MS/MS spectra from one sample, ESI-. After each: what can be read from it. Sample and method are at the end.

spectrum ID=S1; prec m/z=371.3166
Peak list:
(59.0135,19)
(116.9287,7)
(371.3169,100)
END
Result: The ion is C22H43O4-.
Peak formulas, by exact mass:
  371.3169 precursor
  59.0135 C2H3O2-

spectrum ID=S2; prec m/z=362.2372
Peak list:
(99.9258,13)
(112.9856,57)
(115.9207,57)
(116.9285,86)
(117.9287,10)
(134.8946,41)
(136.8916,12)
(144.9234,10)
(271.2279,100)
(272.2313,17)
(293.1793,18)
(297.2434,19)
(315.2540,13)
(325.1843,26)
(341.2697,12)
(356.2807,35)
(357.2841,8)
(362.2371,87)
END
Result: The ion is C18H36NO4S-. A better scan would help confirm this. Some main peaks are unassigned, so the spectrum may be mixed.

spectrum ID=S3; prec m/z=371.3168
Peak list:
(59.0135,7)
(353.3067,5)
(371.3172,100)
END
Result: The ion is C22H43O4-.
Peak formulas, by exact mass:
  371.3172 precursor
  353.3067 C22H41O3- (loss of H2O)
  59.0135 C2H3O2-

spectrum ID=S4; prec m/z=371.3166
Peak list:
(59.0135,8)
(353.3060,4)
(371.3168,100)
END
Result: The ion is C22H43O4-.
Peak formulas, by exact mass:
  371.3168 precursor
  353.3060 C22H41O3- (loss of H2O)
  59.0135 C2H3O2-

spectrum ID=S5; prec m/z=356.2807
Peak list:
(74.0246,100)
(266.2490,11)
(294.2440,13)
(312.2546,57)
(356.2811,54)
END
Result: [M-H]- of C20H39NO4; probably Thr-C16:0, CCCCCCCCCCCCCCCC(=O)NC(C(=O)O)C(C)O or a near isomer. Likely class: Carboxylic acids and derivatives.
Candidates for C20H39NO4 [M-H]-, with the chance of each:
  Thr-C16:0, CCCCCCCCCCCCCCCC(=O)NC(C(=O)O)C(C)O 0.84
  other 0.16
Peak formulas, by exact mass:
  356.2811 precursor
  312.2546 C18H34NO3- (loss of C2H4O)
  294.2440 C18H32NO2- (loss of C2H6O2)
  266.2490 C17H32NO- (loss of C3H6O3)
  74.0246 C2H4NO2-

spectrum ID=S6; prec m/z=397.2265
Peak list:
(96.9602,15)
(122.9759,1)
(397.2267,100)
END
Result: [M-H]- of C18H38O7S; a weak lead is 2-[2-(2-dodecoxyethoxy)ethoxy]ethyl hydrogen sulfate, CCCCCCCCCCCCOCCOCCOCCOS(=O)(=O)O or something close to it. Likely class: Organic sulfuric acids and derivatives.
Candidates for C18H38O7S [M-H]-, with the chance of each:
  2-[2-(2-dodecoxyethoxy)ethoxy]ethyl hydrogen sulfate, CCCCCCCCCCCCOCCOCCOCCOS(=O)(=O)O 0.54
  other 0.46
Peak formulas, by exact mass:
  397.2267 precursor
  122.9759 C2H3O4S-
  96.9602 HO4S-

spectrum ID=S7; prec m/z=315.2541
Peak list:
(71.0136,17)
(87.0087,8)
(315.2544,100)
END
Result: C18H35O4-; most likely C18H36O4 as [M-H]-. No structure assigned.
Peak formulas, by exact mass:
  315.2544 precursor
  87.0087 C3H3O3-
  71.0136 C3H3O2-

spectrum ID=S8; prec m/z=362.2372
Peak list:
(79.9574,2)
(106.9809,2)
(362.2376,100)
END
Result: [M-H]- of C18H37NO4S; a weak lead is Tau-C16:0, CCCCCCCCCCCCCCCC(=O)NCCS(=O)(=O)O or something close to it. Likely class: Fatty Acyls.
Candidates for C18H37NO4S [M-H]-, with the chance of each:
  Tau-C16:0, CCCCCCCCCCCCCCCC(=O)NCCS(=O)(=O)O 0.61
  other 0.39
Peak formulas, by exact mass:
  362.2376 precursor
  106.9809 C2H3O3S-

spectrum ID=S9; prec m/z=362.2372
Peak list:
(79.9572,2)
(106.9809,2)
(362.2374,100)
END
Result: [M-H]- of C18H37NO4S; a weak lead is Tau-C16:0, CCCCCCCCCCCCCCCC(=O)NCCS(=O)(=O)O or something close to it. Likely class: Fatty Acyls.
Candidates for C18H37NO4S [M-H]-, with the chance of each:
  Tau-C16:0, CCCCCCCCCCCCCCCC(=O)NCCS(=O)(=O)O 0.61
  other 0.39
Peak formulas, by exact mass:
  362.2374 precursor
  106.9809 C2H3O3S-

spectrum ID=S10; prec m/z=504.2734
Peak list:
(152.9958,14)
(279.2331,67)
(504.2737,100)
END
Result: C24H43NO8P-; most likely C24H44NO8P as [M-H]-. No structure assigned. Likely class: Glycerophospholipids.
Candidates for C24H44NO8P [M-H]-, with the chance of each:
  CCCCCC=CCC=CCCCCCCCC(=O)OCC(O)COP(=O)(O)OCCNC=O (in silico) 0.18
  CCCCC=CCC=CCCCCCCCC(=O)NCCOP(=O)(O)OCC(O)COC(C)=O 0.06
  other 0.76
Peak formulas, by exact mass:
  504.2737 precursor
  279.2331 C18H31O2-
  152.9958 C3H6O5P-

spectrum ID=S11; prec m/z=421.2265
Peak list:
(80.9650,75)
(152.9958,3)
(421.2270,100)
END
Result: C20H37O7S-; most likely C20H38O7S as [M-H]-. No structure assigned. Likely class: Fatty Acyls. A better scan would help confirm this.
Candidates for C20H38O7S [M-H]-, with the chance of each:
  Docusate, CCCCC(CC)COC(=O)CC(C(=O)OCC(CC)CCCC)S(=O)(=O)O 0.39
  1,4-dioctoxy-1,4-dioxobutane-2-sulfonic acid, CCCCCCCCOC(=O)CC(C(=O)OCCCCCCCC)S(=O)(=O)O 0.07
  1,4-bis(2-methylheptoxy)-1,4-dioxobutane-2-sulfonic acid, CCCCCC(C)COC(=O)CC(C(=O)OCC(C)CCCCC)S(=O)(=O)O 0.03
  other 0.51
Peak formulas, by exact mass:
  421.2270 precursor
  80.9650 HO3S-

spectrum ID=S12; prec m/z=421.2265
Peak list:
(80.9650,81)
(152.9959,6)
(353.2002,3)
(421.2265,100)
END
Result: [M-H]- of C20H38O7S; a weak lead is Docusate, CCCCC(CC)COC(=O)CC(C(=O)OCC(CC)CCCC)S(=O)(=O)O or something close to it. Likely class: Fatty Acyls.
Candidates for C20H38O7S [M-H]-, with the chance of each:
  Docusate, CCCCC(CC)COC(=O)CC(C(=O)OCC(CC)CCCC)S(=O)(=O)O 0.48
  1,4-dioctoxy-1,4-dioxobutane-2-sulfonic acid, CCCCCCCCOC(=O)CC(C(=O)OCCCCCCCC)S(=O)(=O)O 0.09
  1,4-bis(2-methylheptoxy)-1,4-dioxobutane-2-sulfonic acid, CCCCCC(C)COC(=O)CC(C(=O)OCC(C)CCCCC)S(=O)(=O)O 0.03
  other 0.40
Peak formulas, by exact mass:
  421.2265 precursor
  80.9650 HO3S-

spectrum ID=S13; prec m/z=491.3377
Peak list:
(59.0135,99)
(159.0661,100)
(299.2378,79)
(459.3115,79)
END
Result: Best ion formula, uncertain: C29H47O6-.
Peak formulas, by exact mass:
  459.3115 C28H43O5- (loss of CH4O)
  299.2378 C21H31O-
  159.0661 C7H11O4-
  59.0135 C2H3O2-

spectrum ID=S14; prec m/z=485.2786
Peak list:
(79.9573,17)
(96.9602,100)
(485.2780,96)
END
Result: [M-H]- of C22H46O9S; a weak lead is C12-alkyl-5-ethoxy-sulfate, CCCCCCCCCCCCOCCOCCOCCOCCOCCOS(=O)(=O)O or something close to it. Likely class: Organic sulfuric acids and derivatives.
Candidates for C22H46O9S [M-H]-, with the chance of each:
  C12-alkyl-5-ethoxy-sulfate, CCCCCCCCCCCCOCCOCCOCCOCCOCCOS(=O)(=O)O 0.51
  other 0.49
Peak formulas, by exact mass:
  485.2780 precursor
  96.9602 HO4S-

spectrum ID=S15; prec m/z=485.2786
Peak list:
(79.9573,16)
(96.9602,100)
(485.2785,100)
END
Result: [M-H]- of C22H46O9S; a weak lead is C12-alkyl-5-ethoxy-sulfate, CCCCCCCCCCCCOCCOCCOCCOCCOCCOS(=O)(=O)O or something close to it. Likely class: Organic sulfuric acids and derivatives.
Candidates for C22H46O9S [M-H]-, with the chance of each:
  C12-alkyl-5-ethoxy-sulfate, CCCCCCCCCCCCOCCOCCOCCOCCOCCOS(=O)(=O)O 0.51
  other 0.49
Peak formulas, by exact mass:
  485.2785 precursor
  96.9602 HO4S-

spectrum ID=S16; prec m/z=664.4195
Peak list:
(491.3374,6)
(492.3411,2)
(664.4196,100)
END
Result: Tentatively the lipid PC 25:1;O2 (C33H64NO10P, [M-H]-). A better scan would help confirm this.

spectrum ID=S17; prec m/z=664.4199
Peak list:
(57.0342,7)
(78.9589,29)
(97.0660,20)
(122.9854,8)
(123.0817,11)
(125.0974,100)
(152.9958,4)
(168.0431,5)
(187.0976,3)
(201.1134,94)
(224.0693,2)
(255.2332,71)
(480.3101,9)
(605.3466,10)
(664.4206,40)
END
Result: Tentatively the lipid PC 25:1;O2 (C33H64NO10P, [M-H]-).
Peak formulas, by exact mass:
  664.4206 precursor
  605.3466 C30H54O10P- (loss of C3H9N)
  480.3101 C23H47NO7P-
  255.2332 C16H31O2-
  201.1134 C10H17O4-
  168.0431 C4H11NO4P-
  125.0974 C8H13O-
  123.0817 C8H11O-
  122.9854 C2H4O4P-
  97.0660 C6H9O-
  78.9589 O3P-
  57.0342 C3H5O-

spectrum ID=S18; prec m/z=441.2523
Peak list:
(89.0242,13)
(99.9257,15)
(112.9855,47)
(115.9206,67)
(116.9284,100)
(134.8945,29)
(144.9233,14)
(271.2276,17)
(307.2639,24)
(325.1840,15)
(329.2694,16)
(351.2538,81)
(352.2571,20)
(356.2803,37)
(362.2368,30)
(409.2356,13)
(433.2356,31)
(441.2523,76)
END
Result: The ion is C20H41O8S-. A better scan would help confirm this. Some main peaks are unassigned, so the spectrum may be mixed.

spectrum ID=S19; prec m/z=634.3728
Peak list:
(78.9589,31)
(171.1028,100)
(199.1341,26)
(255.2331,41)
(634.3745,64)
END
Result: C31H57NO10P-; most likely C31H58NO10P as [M-H]-. No structure assigned. Likely class: Glycerophospholipids.
Candidates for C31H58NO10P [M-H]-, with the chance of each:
  CCCCCCCCCCCCCCCC(=O)OCC(COP(=O)(O)OCCNC=O)OC(=O)CCCCCCCC=O (in silico) 0.10
  other 0.90
Peak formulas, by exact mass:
  634.3745 precursor
  255.2331 C16H31O2-
  199.1341 C11H19O3-
  171.1028 C9H15O3-
  78.9589 O3P-

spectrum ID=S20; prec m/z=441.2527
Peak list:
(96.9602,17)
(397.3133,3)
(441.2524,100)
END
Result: [M-H]- of C20H42O8S; a weak lead is CCCCCCCCCCCCOCCOCCOCCOCCOS(=O)(=O)O or something close to it. Likely class: Organic sulfuric acids and derivatives. A better scan would help confirm this.
Candidates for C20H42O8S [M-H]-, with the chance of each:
  CCCCCCCCCCCCOCCOCCOCCOCCOS(=O)(=O)O 0.53
  other 0.47
Peak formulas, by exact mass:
  441.2524 precursor
  96.9602 HO4S-

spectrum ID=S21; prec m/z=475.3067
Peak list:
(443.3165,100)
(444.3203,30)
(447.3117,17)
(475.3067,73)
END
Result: The ion is C28H43O6-. This ion alone may not settle the call.

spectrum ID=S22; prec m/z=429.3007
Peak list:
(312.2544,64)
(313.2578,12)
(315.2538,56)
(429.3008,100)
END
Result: The ion is C27H41O4-. A better scan would help confirm this.

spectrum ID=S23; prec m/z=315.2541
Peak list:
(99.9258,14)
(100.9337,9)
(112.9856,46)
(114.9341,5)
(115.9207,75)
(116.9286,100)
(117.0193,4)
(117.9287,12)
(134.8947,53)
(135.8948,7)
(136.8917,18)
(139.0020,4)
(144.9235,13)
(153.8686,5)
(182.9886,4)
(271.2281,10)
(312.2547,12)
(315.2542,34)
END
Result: The ion is C18H35O4-. A better scan would help confirm this. Some main peaks are unassigned, so the spectrum may be mixed.

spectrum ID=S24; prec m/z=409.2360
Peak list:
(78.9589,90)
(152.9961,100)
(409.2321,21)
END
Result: Likely the lipid LPA 16:0 (C19H39O7P, [M-H]-).
Peak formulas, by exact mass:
  409.2321 precursor
  152.9961 C3H6O5P-
  78.9589 O3P-

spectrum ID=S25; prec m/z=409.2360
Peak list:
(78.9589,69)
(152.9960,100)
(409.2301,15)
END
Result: Likely the lipid LPA 16:0 (C19H39O7P, [M-H]-).
Peak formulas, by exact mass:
  152.9960 C3H6O5P-
  78.9589 O3P-
